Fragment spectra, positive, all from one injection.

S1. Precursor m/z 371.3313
95.086 ... 17 C7H11+
107.087 ... 14
109.101 ... 29 C8H13+
119.085 ... 11 C9H11+
121.102 ... 13
123.118 ... 21
127.113 ... 22
135.117 ... 14
137.133 ... 37 C10H17+
149.134 ... 28
151.148 ... 24 C11H19+
161.132 ... 14
163.148 ... 17
177.165 ... 12
191.182 ... 10
201.163 ... 11 C15H21+
203.179 ... 15
205.195 ... 37 C15H25+
215.178 ... 10
217.197 ... 14
353.320 ... 38 C26H41+ (loss of H2O)
371.330 ... 100 C26H43O+ precursor
Annotation?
C26H43O+; most likely C26H42O as [M+H]+. No structure assigned. It comes off at 762 s.

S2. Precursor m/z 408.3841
95.086 ... 6 C7H11+
109.102 ... 10 C8H13+
123.116 ... 10
137.132 ... 15 C10H17+
149.132 ... 6
151.148 ... 10 C11H19+
163.148 ... 9
167.143 ... 6 C11H19O+
177.164 ... 10 C13H21+
181.158 ... 7 C12H21O+
191.179 ... 7 C14H23+
195.173 ... 9 C13H23O+
205.195 ... 11 C15H25+
219.210 ... 9 C16H27+
277.251 ... 11 C19H33O+
347.331 ... 60 C24H43O+ (loss of C2H7NO)
348.333 ... 11
373.346 ... 38 C26H45O+ (loss of H2O + NH3)
374.349 ... 8
391.357 ... 100 C26H47O2+ (loss of NH3)
392.360 ... 22
408.383 ... 22 C26H50NO2+ precursor
What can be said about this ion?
C26H50NO2+; most likely C26H46O2 as [M+NH4]+. No structure assigned. It comes off at 768 s.

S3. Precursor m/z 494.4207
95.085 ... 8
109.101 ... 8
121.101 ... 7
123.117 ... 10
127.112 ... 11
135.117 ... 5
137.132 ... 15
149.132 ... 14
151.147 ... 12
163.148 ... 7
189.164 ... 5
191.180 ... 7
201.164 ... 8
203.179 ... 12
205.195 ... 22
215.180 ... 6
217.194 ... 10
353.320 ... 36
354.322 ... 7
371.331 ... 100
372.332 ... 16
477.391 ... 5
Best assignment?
Best ion formula, uncertain: C30H56NO4+. A better scan would help confirm this. Some main peaks are unassigned, so the spectrum may be mixed. It comes off at 762 s.

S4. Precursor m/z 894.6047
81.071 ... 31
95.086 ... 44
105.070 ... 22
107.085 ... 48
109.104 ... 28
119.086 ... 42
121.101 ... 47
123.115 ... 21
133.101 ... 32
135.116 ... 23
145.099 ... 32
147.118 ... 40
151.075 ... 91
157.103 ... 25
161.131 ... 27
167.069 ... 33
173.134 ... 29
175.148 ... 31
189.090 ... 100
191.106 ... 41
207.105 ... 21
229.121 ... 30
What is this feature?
Small ions: 119.086 C9H11+, 107.085 C8H11+, 105.070 C8H9+, 95.086 C7H11+. It comes off at 771 s.

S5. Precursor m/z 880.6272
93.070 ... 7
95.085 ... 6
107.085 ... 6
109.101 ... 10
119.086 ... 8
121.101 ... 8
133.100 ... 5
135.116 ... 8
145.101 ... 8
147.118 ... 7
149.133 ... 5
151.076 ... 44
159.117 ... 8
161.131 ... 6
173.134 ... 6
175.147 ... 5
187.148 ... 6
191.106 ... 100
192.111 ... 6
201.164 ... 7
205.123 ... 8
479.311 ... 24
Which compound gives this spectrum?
Small ions: 145.101 C11H13+, 119.086 C9H11+, 109.101 C8H13+, 95.085 C7H11+, 93.070 C7H9+. It comes off at 782 s.

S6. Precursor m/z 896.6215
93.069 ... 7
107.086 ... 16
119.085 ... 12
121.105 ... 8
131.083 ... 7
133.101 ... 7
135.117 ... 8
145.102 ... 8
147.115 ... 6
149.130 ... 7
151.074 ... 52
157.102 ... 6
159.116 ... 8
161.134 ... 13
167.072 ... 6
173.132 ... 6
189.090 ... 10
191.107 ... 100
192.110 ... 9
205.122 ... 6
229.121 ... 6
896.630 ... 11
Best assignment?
Small ions: 119.085 C9H11+, 107.086 C8H11+, 93.069 C7H9+. It comes off at 787 s.

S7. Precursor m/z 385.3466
95.086 ... 9 C7H11+
109.101 ... 9 C8H13+
111.080 ... 70 C7H11O+
112.084 ... 5
121.101 ... 5
123.116 ... 6
135.117 ... 5
137.133 ... 9 C10H17+
149.132 ... 13
151.147 ... 5
163.148 ... 8
165.126 ... 9 C11H17O+
177.163 ... 4 C13H21+
179.143 ... 7 C12H19O+
193.159 ... 4 C13H21O+
205.195 ... 28 C15H25+
217.195 ... 5 C16H25+
233.189 ... 7
235.205 ... 4 C16H27O+
247.205 ... 4 C17H27O+
287.274 ... 11 C21H35+ (loss of C6H10O)
385.346 ... 100 C27H45O+ precursor
Identity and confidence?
C27H45O+; most likely C27H44O as [M+H]+. No structure assigned. It comes off at 781 s.

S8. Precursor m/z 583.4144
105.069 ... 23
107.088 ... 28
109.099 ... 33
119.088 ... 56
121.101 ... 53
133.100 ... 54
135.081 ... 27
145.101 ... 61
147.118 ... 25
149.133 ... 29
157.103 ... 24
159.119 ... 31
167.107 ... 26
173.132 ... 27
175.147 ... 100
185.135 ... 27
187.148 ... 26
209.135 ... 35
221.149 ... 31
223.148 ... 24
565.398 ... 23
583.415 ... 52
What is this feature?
Ion formula C40H55O3+; adduct and structure open. It comes off at 768 s.

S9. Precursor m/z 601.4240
95.049 ... 24 C6H7O+
119.085 ... 39 C9H11+
121.100 ... 36
131.086 ... 27 C10H11+
133.102 ... 54
145.101 ... 76 C11H13+
147.116 ... 31
157.101 ... 57 C12H13+
159.117 ... 35
161.096 ... 35 C11H13O+
171.117 ... 29 C13H15+
173.134 ... 26
175.147 ... 44
181.122 ... 31 C11H17O2+
187.151 ... 23
197.134 ... 27
213.164 ... 31 C16H21+
221.153 ... 95 C14H21O2+
223.147 ... 37
241.157 ... 100
379.264 ... 37 C26H35O2+
601.422 ... 31 C40H57O4+ precursor
Annotation?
Ion formula C40H57O4+; adduct and structure open. Likely class: Prenol lipids. It comes off at 770 s.

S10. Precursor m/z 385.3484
95.086 ... 8 C7H11+
109.101 ... 7 C8H13+
111.081 ... 82 C7H11O+
121.101 ... 5
123.116 ... 7
135.117 ... 6
137.133 ... 12 C10H17+
149.133 ... 14
151.148 ... 6 C11H19+
163.149 ... 8
165.127 ... 8 C11H17O+
177.164 ... 5 C13H21+
179.143 ... 9 C12H19O+
191.179 ... 5 C14H23+
203.180 ... 4
205.196 ... 28 C15H25+
217.196 ... 5 C16H25+
233.190 ... 8 C16H25O+
235.205 ... 4 C16H27O+
247.206 ... 6 C17H27O+
287.272 ... 11 C21H35+ (loss of C6H10O)
385.347 ... 100 C27H45O+ precursor
Best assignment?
C27H45O+; most likely C27H44O as [M+H]+. No structure assigned. It comes off at 784 s.

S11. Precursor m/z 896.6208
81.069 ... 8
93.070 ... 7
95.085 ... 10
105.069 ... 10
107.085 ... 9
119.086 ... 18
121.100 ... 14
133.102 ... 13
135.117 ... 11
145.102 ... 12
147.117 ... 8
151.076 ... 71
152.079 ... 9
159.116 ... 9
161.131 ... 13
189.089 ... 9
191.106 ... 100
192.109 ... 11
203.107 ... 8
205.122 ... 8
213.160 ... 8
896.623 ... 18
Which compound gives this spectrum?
Small ions: 151.076 C9H11O2+, 145.102 C11H13+, 119.086 C9H11+, 107.085 C8H11+, 105.069 C8H9+, 95.085 C7H11+, 93.070 C7H9+, 81.069 C6H9+. It comes off at 788 s.

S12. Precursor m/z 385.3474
95.086 ... 6 C7H11+
109.101 ... 6 C8H13+
111.081 ... 60 C7H11O+
121.101 ... 4
123.116 ... 5
135.117 ... 5
137.133 ... 9 C10H17+
149.133 ... 10
151.148 ... 4 C11H19+
163.148 ... 6
165.127 ... 6 C11H17O+
177.163 ... 3 C13H21+
179.143 ... 8 C12H19O+
191.178 ... 3
203.180 ... 3
205.195 ... 22 C15H25+
217.195 ... 4 C16H25+
233.190 ... 6 C16H25O+
235.204 ... 4
247.206 ... 4 C17H27O+
287.273 ... 10 C21H35+ (loss of C6H10O)
385.347 ... 100 C27H45O+ precursor
Best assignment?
C27H45O+; most likely C27H44O as [M+H]+. No structure assigned. It comes off at 782 s.

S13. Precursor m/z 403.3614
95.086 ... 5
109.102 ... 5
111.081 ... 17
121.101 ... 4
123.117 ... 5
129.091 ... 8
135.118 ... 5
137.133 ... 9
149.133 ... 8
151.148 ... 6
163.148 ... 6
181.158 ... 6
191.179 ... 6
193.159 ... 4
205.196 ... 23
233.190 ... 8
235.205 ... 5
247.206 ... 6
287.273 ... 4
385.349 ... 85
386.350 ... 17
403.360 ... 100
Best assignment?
Small ions: 151.148 C11H19+, 137.133 C10H17+, 129.091 C7H13O2+, 111.081 C7H11O+, 109.102 C8H13+, 95.086 C7H11+. It comes off at 784 s.

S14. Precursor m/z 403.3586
95.085 ... 5 C7H11+
109.100 ... 4 C8H13+
111.080 ... 13 C7H11O+
121.101 ... 3
123.117 ... 4
129.091 ... 7 C7H13O2+
135.117 ... 5
137.133 ... 7 C10H17+
149.132 ... 6
151.148 ... 5 C11H19+
163.148 ... 5
181.159 ... 5 C12H21O+
191.179 ... 5 C14H23+
193.159 ... 3 C13H21O+
205.196 ... 18 C15H25+
233.189 ... 6 C16H25O+
235.205 ... 4 C16H27O+
247.205 ... 4 C17H27O+
287.272 ... 2
385.347 ... 60 C27H45O+ (loss of H2O)
386.349 ... 13
403.359 ... 100 C27H47O2+ precursor
Which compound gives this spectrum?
C27H47O2+; most likely C27H46O2 as [M+H]+. No structure assigned. A better scan would help confirm this. It comes off at 782 s.

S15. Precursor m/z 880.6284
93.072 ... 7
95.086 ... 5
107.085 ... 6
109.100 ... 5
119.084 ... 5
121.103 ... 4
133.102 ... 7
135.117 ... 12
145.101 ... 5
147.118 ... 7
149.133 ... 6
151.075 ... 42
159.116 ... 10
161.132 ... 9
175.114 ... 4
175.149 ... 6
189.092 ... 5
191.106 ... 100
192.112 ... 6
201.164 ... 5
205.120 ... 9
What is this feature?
Small ions: 145.101 C11H13+, 107.085 C8H11+. It comes off at 766 s.

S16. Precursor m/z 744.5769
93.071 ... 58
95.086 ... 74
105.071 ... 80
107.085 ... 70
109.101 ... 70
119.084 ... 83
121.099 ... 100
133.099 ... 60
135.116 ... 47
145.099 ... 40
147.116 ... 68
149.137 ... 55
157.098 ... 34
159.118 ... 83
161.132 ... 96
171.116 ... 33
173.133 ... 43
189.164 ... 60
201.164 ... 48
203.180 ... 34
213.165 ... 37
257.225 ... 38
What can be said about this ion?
Best ion formula, uncertain: C45H78NO7+. It comes off at 790 s.

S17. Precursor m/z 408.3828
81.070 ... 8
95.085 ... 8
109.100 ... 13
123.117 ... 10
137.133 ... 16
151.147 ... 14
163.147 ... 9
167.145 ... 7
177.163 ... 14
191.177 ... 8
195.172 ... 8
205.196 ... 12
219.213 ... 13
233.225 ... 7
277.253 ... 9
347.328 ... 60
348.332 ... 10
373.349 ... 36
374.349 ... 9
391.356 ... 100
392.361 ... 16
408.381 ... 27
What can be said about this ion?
Mass differences fit NH3 to 391.356. Small ions: 137.133 C10H17+, 95.085 C7H11+, 81.070 C6H9+. It comes off at 783 s.

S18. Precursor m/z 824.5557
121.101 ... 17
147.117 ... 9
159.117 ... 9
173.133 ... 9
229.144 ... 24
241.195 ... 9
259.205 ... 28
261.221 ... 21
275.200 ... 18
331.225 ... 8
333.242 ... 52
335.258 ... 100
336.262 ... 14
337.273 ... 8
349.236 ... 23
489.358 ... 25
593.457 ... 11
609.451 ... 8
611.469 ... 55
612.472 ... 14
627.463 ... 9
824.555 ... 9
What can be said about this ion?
Small ions: 173.133 C13H17+. It comes off at 758 s.

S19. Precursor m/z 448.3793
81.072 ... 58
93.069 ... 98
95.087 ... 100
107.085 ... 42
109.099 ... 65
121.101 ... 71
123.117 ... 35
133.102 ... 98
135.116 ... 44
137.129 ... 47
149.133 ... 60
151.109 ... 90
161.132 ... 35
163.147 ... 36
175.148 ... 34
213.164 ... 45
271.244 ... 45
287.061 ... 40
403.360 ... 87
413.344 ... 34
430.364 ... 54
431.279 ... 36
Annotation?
Best ion formula, uncertain: C28H50NO3+. It comes off at 786 s.

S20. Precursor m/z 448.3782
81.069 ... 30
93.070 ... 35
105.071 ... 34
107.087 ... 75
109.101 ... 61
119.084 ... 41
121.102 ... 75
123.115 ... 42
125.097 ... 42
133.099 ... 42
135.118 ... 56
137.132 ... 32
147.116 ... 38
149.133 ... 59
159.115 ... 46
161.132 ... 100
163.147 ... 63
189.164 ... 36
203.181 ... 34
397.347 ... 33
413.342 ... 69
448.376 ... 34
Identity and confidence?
Ion formula C28H50NO3+; adduct and structure open. It comes off at 768 s.

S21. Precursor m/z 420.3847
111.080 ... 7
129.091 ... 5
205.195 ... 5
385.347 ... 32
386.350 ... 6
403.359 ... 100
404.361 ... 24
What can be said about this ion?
C27H50NO2+; most likely C27H46O2 as [M+NH4]+. No structure assigned. It comes off at 785 s.

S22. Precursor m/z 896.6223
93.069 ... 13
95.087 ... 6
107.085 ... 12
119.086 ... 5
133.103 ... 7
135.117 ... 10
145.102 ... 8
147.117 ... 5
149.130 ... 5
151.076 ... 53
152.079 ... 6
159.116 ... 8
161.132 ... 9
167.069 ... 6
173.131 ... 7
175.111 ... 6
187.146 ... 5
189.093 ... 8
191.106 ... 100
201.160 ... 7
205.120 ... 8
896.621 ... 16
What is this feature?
Small ions: 151.076 C9H11O2+, 145.102 C11H13+, 119.086 C9H11+, 107.085 C8H11+. It comes off at 786 s.

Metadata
Source given for the study: eudicotyledons
Acquired on: Maxis II q-TOF
Preparation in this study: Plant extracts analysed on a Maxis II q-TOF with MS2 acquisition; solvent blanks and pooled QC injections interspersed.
Title: Various plant parts
Keywords: Euphorbia, LC-MS
